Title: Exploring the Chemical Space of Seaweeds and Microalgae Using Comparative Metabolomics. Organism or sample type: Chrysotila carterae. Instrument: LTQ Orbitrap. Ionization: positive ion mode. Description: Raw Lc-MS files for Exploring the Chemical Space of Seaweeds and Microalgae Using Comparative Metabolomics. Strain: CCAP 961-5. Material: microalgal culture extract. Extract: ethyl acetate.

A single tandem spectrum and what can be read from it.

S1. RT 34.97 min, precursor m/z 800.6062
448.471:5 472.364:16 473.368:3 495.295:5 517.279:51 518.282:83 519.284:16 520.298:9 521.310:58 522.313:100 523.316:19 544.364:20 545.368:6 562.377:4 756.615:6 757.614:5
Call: Tentative composition C48H82NO8+. Some main peaks are unassigned, so the spectrum may be mixed.
